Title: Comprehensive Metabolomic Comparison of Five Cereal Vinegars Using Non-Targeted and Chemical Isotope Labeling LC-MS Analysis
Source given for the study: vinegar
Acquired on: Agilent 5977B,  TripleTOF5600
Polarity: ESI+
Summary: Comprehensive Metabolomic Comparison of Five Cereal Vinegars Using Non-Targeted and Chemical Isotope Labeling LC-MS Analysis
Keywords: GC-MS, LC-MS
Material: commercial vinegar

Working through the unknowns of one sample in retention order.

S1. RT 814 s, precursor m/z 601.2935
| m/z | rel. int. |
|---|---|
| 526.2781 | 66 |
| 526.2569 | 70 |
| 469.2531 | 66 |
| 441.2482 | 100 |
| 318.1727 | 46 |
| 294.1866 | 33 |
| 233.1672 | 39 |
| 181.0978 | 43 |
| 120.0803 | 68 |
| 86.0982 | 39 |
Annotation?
Neutral losses: C5H8O4 to 469.2531. Small ions: 120.0803 C8H10N+. Possible markers: 120.0803 (phenylalanine immonium).

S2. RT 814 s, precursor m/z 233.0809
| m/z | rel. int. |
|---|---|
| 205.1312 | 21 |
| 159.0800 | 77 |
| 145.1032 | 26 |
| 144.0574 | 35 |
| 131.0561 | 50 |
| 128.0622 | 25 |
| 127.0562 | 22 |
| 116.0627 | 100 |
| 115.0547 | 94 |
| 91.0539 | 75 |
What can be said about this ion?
Likely formula C13H12O4 ([M+H]+, ion C13H13O4+).
Fragment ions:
159.0800: C11H11O+ loss of C2H2O3
144.0574: C10H8O+•
128.0622: C10H8+•
116.0627: C9H8+•
115.0547: C9H7+ loss of C4H6O4
91.0539: C7H7+ loss of C6H6O4

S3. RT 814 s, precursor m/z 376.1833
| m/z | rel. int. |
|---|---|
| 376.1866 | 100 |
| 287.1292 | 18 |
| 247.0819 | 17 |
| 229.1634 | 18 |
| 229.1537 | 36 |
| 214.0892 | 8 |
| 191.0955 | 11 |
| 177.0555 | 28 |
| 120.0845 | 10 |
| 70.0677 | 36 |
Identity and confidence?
Tentative composition C17H27N3NaO5+. This ion alone may not settle the call.
Fragment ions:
376.1866: C17H27N3NaO5+ precursor
247.0819: C11H14NNaO4+•
191.0955: C11H13NO2+•
177.0555: C10H9O3+ loss of C7H18N3NaO2

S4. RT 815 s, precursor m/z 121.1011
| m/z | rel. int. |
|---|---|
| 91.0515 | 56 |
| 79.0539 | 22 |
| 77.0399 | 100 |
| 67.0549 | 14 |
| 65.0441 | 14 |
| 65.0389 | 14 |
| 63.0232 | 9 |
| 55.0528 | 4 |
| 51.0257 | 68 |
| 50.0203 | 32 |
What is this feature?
Ion formula C9H13+; adduct and structure open. Some main peaks are unassigned, so the spectrum may be mixed.

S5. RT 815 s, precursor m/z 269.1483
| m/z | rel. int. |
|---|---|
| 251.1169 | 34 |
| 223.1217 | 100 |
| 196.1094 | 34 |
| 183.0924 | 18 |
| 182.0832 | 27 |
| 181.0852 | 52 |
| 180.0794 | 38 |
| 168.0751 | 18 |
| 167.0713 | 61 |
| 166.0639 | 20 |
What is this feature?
Probably not a sample metabolite as such: calcium adduct ion, CaC13H27NS+.

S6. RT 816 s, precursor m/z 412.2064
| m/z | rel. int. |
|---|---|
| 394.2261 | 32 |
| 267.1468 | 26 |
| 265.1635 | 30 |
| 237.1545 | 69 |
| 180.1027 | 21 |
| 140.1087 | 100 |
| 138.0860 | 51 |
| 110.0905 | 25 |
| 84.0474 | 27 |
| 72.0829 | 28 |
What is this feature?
Not annotated.

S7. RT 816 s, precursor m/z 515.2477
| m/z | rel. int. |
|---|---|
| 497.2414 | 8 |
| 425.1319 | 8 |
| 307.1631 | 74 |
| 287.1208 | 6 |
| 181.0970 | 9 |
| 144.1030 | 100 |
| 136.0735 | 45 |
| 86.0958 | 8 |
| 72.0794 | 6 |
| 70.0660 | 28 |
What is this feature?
Small ions: 144.1030 C7H14NO2+, 86.0958 C5H12N+, 70.0660 C4H8N+. Possible markers: 70.0660 (proline immonium).

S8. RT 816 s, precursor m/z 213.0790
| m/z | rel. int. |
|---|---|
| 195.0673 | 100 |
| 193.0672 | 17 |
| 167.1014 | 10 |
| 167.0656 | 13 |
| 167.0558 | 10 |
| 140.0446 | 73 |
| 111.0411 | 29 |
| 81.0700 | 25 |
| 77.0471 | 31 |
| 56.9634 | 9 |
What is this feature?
Small ions: 81.0700 C6H9+.

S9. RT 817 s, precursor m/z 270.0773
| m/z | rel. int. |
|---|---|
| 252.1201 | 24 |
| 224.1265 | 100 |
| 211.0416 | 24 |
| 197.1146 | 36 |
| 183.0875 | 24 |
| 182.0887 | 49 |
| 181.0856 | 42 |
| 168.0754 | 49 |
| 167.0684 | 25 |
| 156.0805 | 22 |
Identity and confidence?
Small ions: 156.0805 C11H10N+.

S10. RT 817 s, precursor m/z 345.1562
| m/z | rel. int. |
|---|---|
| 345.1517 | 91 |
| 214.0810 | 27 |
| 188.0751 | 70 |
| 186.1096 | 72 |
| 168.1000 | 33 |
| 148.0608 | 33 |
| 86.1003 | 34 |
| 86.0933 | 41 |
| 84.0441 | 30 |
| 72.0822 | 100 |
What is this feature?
Small ions: 84.0441 C4H6NO+. Possible markers: 84.0441 (glutamate or glutamine fragment).

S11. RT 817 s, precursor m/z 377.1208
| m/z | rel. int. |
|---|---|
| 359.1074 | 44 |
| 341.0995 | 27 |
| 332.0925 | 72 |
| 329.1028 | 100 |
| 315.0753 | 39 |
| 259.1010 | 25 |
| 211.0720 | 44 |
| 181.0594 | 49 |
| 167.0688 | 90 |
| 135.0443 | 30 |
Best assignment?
Neutral losses: 2 H2O to 341.0995.

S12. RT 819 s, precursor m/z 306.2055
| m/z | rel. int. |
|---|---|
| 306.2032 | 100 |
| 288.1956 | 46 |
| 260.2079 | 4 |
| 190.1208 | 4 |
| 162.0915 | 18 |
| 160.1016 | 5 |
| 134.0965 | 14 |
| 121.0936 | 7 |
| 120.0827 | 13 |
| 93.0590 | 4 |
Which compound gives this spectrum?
Candidate ion formulas, none certain: C18H28NO3+, score 0.87. If right, neutral C18H27NO3, [M+H]+. Assuming C18H28NO3+: assigned ions: 288.1956 C18H26NO2+, 162.0915 C10H12NO+, 134.0965 C9H12N+. Neutral losses: H2O to 288.1956.

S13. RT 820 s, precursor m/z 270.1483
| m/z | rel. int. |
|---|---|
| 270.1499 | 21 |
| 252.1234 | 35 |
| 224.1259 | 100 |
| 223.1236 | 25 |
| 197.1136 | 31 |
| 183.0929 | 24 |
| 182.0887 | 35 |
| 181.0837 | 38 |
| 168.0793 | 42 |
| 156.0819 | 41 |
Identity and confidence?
Likely formula C17H19NO2 ([M+H]+, ion C17H20NO2+). Some main peaks are unassigned, so the spectrum may be mixed.

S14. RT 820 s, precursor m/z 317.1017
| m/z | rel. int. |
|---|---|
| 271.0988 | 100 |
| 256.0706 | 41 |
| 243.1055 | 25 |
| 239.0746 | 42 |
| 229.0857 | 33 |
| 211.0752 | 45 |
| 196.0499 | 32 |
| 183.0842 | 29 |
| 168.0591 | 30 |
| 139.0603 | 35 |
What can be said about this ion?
Likely formula C17H16O6 ([M+H]+, ion C17H17O6+).

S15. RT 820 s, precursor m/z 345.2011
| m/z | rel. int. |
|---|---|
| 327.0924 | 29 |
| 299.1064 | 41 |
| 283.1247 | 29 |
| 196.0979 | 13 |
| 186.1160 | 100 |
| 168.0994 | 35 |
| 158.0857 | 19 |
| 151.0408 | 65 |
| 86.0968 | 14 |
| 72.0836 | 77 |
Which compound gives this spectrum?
Small ions: 86.0968 C5H12N+.

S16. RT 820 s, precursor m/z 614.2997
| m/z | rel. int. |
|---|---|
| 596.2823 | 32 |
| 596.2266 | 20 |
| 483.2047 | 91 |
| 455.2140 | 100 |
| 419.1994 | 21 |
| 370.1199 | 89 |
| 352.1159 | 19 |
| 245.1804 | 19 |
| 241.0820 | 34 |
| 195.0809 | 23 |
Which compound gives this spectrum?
Unknown.

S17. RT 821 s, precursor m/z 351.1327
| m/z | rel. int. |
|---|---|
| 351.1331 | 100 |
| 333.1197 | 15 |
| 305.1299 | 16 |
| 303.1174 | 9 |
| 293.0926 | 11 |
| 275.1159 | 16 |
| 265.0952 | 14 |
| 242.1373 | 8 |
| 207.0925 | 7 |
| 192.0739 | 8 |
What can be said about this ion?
Tentative composition C20H19N2O4+.

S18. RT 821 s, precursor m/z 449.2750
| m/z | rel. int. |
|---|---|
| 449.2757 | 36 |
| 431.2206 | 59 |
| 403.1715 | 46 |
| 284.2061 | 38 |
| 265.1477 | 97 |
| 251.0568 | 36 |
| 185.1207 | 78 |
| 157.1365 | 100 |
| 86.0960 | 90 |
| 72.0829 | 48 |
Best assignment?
Tentative composition C23H37N4O5+. This ion alone may not settle the call.

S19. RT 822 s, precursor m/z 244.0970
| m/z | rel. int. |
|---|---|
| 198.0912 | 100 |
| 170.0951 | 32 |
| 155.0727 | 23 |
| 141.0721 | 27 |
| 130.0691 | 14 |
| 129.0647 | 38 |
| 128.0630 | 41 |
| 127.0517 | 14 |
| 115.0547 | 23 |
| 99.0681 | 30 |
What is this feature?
Likely formula C14H13NO3 ([M+H]+, ion C14H14NO3+).
Fragment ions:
198.0912: C13H12NO+ loss of CH2O2
155.0727: C11H9N+•
128.0630: C10H8+•
115.0547: C9H7+ loss of C5H7NO3

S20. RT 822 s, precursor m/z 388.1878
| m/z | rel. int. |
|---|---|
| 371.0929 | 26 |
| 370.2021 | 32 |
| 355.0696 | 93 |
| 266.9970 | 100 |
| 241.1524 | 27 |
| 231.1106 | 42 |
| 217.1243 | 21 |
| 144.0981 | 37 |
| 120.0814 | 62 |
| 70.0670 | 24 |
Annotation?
Small ions: 120.0814 C8H10N+. Possible markers: 120.0814 (phenylalanine immonium).

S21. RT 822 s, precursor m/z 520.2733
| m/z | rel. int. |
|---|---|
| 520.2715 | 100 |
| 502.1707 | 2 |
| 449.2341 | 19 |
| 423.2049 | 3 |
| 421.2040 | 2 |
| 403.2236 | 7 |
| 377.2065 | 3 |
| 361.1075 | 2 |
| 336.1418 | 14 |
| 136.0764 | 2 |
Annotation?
Small ions: 136.0764 C8H10NO+.

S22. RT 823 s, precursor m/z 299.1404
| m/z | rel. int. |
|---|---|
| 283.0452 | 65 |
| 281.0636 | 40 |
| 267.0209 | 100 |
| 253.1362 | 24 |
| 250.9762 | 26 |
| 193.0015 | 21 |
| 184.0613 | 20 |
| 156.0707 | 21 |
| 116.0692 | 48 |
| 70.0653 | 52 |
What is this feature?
Neutral losses: CH2O2 to 253.1362. Small ions: 70.0653 C4H8N+. Possible markers: 70.0653 (proline immonium).

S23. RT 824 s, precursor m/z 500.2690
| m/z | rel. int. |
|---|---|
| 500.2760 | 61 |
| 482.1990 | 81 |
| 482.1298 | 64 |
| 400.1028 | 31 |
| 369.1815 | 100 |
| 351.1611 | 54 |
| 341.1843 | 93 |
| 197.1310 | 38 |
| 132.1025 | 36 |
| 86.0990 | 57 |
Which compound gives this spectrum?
Small ions: 132.1025 C6H14NO2+.

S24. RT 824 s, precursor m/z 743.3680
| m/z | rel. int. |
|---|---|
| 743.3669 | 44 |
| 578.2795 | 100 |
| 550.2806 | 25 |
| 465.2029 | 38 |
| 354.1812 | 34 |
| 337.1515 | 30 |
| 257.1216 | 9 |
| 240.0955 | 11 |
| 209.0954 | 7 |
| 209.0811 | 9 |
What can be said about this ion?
No annotation.

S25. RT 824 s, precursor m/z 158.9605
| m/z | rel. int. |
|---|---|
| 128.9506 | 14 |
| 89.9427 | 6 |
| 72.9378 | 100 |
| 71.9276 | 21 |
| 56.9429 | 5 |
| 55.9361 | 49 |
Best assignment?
Likely inorganic or metal-containing ion.

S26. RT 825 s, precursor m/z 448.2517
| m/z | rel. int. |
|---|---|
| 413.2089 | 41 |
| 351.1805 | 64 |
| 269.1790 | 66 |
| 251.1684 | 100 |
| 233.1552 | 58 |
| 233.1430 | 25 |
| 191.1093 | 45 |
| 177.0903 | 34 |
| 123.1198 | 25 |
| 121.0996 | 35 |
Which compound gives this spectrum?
Tentative composition C21H38NO9+.
Fragment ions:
351.1805: C19H27O6+ loss of C2H11NO3
269.1790: C18H23NO+•
251.1684: C18H21N+•
233.1552: C15H21O2+
177.0903: C11H13O2+

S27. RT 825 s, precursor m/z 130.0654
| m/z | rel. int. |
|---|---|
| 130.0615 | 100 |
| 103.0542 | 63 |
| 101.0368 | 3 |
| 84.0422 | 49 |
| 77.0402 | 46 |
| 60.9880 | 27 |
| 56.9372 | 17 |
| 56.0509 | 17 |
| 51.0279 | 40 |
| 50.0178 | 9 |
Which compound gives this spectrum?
Neutral losses: HCN to 103.0542. Small ions: 103.0542 C8H7+.

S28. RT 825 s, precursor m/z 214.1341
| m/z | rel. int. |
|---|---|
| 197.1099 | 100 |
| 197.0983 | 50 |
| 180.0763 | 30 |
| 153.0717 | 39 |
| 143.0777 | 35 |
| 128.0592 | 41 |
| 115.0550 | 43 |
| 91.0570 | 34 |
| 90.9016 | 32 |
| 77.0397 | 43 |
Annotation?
Small ions: 115.0550 C9H7+, 77.0397 C6H5+.

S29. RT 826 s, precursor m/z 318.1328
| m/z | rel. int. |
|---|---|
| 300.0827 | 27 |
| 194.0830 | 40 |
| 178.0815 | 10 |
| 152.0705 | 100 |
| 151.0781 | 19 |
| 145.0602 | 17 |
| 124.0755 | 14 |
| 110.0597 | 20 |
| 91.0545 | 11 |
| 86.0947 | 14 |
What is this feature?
Likely formula C17H19NO5 ([M+H]+, ion C17H20NO5+).
Fragment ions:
152.0705: C8H10NO2+ loss of C9H10O3
124.0755: C7H10NO+ loss of C10H10O4
110.0597: C6H8NO+
91.0545: C7H7+

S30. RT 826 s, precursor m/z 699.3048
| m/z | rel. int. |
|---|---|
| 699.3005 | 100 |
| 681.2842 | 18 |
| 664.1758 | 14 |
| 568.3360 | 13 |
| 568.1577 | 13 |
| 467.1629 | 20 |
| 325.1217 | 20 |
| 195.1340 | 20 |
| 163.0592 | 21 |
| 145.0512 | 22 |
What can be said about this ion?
Not annotated.

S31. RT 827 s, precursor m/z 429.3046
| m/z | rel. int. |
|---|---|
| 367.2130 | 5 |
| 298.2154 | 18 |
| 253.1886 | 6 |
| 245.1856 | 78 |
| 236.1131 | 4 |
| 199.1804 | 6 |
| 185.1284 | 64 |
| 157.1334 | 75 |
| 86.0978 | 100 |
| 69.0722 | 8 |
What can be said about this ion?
Likely formula C21H40N4O5 ([M+H]+, ion C21H41N4O5+). Class: Polypeptides.
Fragment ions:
253.1886: C9H25N4O4+ loss of C12H16O
245.1856: C12H25N2O3+ loss of C9H16N2O2
199.1804: C11H23N2O+
185.1284: C9H17N2O2+
157.1334: C8H17N2O+
Ranked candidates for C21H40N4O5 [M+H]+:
CC(C)CC(NC(=O)C(CC(C)C)NC(=O)C(CC(C)C)NC(=O)C(C)N)C(=O)O (in silico) (0.09)
CCC(C)C(NC(=O)C(CC(C)C)NC(=O)C(CC(C)C)NC(=O)C(C)N)C(=O)O (in silico) (0.03)
something else (0.88)

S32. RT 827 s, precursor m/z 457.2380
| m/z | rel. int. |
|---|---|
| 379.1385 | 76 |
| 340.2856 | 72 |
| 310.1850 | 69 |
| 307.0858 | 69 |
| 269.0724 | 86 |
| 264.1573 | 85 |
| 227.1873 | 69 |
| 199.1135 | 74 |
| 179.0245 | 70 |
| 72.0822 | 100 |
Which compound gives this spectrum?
Ion formula C22H34N4NaO5+; adduct and structure open. This ion alone may not settle the call.

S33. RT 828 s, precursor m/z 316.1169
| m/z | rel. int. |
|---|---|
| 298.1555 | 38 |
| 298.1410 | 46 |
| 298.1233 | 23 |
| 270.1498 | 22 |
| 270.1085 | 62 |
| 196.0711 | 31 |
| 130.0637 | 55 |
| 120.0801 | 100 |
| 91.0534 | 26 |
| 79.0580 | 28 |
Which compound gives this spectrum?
Tentative composition C17H18NO5+.

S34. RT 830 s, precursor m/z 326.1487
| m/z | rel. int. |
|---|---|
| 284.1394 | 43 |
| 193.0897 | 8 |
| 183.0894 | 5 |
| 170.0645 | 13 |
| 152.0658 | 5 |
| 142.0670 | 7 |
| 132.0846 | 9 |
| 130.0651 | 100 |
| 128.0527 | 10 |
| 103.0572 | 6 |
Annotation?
Neutral losses: C2H2O to 284.1394. Small ions: 130.0651 C9H8N+. Possible markers: 130.0651 (indole methylene).
